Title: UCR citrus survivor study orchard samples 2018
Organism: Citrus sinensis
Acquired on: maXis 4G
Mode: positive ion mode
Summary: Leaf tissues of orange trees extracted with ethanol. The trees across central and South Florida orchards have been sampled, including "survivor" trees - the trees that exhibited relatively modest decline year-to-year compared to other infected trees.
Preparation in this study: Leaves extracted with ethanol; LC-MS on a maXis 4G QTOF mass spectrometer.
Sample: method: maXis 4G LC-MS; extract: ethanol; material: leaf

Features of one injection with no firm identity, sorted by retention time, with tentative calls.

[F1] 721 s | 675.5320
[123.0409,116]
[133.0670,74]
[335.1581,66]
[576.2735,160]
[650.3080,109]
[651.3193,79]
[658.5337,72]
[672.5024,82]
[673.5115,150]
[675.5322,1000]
No confident formula. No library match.

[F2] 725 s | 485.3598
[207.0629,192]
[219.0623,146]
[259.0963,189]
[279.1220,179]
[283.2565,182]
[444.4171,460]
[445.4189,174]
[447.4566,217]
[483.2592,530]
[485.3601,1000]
Composition C29H50NaO4+; not identified further. This ion alone may not settle the call. Much of the strong signal is not assigned to this ion.

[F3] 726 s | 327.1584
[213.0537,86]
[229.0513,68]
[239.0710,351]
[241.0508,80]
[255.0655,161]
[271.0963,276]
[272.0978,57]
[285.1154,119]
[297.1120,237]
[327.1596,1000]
Composition C20H23O4+; not identified further. This scan alone may not settle the call.

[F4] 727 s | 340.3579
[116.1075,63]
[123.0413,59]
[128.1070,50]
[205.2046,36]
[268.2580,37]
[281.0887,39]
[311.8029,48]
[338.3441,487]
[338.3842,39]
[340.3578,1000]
Composition C22H46NO+; not identified further. This scan alone may not settle the call.

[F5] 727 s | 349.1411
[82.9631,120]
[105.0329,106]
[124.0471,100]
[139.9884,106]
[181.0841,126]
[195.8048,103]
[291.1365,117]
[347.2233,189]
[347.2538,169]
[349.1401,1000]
Composition C20H22NaO4+; not identified further. This ion alone may not settle the call.

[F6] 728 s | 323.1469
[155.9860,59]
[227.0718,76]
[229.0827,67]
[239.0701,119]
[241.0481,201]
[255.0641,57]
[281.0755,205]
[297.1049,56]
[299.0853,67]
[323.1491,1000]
No confident formula. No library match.

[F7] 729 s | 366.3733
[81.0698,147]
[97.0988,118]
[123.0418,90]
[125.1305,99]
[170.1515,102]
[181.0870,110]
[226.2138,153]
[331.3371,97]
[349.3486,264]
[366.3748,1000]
By mass alone: 81.0698 C6H9+. No confident formula. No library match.

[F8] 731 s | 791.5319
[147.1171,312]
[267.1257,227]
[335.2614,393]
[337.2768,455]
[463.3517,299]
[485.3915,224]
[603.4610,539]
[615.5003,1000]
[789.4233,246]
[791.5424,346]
Precursor loses C6H8O6 to 615.5003. By mass alone: 147.1171 C11H15+. No confident formula. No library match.

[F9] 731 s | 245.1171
[124.0844,33]
[131.0484,51] <C9H7O+>
[143.0479,24] <C10H7O+>
[177.0539,33] <C10H9O3+ loss of C5H8>
[189.0547,223] <C11H9O3+ loss of C4H8>
[190.0580,54]
[211.0771,20]
[229.0896,27]
[243.1018,44]
[245.1172,1000] <C15H17O3+ precursor>
[M+H]+ of C15H16O3; best candidate, uncertain: Osthole, COc1ccc2ccc(=O)oc2c1CC=C(C)C. Likely class: Coumarins and derivatives.
Chance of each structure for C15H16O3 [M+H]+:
- Osthole, COc1ccc2ccc(=O)oc2c1CC=C(C)C (0.58)
- none of these (0.42)

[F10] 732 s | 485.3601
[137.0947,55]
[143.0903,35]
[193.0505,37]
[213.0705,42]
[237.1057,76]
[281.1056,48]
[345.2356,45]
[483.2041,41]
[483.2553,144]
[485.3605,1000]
Ion formula probably C29H50NaO4+. This ion alone may not settle the call.

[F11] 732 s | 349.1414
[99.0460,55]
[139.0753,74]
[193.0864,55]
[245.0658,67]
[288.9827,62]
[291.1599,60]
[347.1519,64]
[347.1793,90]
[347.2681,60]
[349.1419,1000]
Composition C20H22NaO4+; not identified further. This ion alone may not settle the call.

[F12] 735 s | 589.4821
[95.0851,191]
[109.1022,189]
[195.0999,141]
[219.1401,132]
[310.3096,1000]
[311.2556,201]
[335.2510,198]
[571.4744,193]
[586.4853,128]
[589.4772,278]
Ion formula probably C37H65O5+. This scan alone may not settle the call. Much of the strong signal is not assigned to this ion.

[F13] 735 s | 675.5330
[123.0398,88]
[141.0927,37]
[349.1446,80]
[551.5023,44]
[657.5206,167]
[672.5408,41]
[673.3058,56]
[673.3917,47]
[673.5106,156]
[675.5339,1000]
Precursor loses H2O to 657.5206. No confident formula. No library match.

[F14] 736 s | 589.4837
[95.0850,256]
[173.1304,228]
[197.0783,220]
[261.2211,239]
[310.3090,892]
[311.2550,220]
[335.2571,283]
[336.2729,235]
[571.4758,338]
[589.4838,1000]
Ion formula probably C37H65O5+. This scan alone may not settle the call.

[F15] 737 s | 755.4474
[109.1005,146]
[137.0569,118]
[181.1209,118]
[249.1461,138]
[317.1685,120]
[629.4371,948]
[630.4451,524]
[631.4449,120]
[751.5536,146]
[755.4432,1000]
By mass alone: 109.1005 C8H13+. No confident formula. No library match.

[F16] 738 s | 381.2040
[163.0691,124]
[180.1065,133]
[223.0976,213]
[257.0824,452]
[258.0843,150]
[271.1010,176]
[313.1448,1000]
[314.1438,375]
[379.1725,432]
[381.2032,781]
Ion formula probably C22H30NaO4+. This scan alone may not settle the call.

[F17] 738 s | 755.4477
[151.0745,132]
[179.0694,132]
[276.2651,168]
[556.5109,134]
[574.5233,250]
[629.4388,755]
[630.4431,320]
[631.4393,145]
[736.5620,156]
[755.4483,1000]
No confident formula. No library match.

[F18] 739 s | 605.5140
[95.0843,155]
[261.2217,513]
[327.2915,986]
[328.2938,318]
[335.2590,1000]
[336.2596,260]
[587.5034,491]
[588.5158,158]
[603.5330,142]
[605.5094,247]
Composition C38H69O5+; not identified further. This scan alone may not settle the call.

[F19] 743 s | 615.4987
[121.1006,80] <C9H13+>
[123.1174,78]
[149.1326,90] <C11H17+>
[335.2609,239]
[337.2723,185] <C21H37O3+>
[339.2861,72]
[597.4835,132] <C39H65O4+ loss of H2O>
[598.4961,119] <C39H66O4+•>
[613.5075,85]
[615.4979,1000] <C39H67O5+ precursor>
Composition C39H67O5+; not identified further.

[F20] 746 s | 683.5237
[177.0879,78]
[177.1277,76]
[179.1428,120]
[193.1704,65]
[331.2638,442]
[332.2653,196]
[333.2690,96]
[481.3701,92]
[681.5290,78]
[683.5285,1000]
No confident formula. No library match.

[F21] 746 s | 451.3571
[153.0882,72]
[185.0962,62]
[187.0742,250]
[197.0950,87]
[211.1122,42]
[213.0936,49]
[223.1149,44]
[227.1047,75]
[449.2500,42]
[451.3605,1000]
No confident formula. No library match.

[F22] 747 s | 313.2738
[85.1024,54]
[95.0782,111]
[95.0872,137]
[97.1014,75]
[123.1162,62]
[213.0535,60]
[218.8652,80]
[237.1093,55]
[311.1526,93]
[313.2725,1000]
Ion formula probably C19H37O3+.

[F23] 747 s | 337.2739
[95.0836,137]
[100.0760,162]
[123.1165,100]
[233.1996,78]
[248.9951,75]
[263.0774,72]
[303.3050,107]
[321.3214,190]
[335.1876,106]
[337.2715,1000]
Ion formula probably C21H37O3+. May be an in-source fragment.

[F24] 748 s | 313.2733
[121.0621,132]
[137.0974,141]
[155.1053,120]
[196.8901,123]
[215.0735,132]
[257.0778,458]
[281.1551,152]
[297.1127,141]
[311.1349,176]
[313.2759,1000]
No confident formula. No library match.

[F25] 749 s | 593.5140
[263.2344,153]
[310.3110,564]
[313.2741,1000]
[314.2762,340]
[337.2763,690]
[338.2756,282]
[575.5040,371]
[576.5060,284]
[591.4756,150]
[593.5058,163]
Ion formula probably C37H69O5+. This scan alone may not settle the call.

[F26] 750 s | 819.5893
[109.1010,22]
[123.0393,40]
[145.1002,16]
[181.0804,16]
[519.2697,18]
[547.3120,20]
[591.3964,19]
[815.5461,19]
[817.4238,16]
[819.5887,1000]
By mass alone: 145.1002 C11H13+, 109.1010 C8H13+. No confident formula. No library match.

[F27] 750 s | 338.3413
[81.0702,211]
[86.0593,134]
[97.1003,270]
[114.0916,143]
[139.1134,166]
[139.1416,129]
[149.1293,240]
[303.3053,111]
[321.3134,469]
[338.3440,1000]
Precursor loses NH3 to 321.3134. By mass alone: 114.0916 C6H12NO+, 97.1003 C7H13+, 86.0593 C4H8NO+, 81.0702 C6H9+. No confident formula. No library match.

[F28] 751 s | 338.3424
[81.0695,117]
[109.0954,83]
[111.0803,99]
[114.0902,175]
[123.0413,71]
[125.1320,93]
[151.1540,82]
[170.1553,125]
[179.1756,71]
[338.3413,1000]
Ion formula probably C22H44NO+.

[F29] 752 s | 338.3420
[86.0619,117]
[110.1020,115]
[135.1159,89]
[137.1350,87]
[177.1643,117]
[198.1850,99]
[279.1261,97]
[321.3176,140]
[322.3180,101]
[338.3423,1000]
Ion formula probably C22H44NO+. This scan alone may not settle the call.

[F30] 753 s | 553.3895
[262.2527,16]
[263.1994,12] <C17H27O2+>
[313.1799,196] <C15H30NaO3S+>
[314.1839,29]
[315.1792,14]
[516.4804,8]
[534.4901,19]
[550.6244,14]
[551.6340,9]
[553.3903,1000] <C30H58NaO5S+ precursor>
Ion formula probably C30H58NaO5S+.
Chance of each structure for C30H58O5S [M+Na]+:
- Didodecyl 3,3'-sulphinylbispropionate, CCCCCCCCCCCCOC(=O)CC[S+]([O-])CCC(=O)OCCCCCCCCCCCC (0.37)
- none of these (0.63)
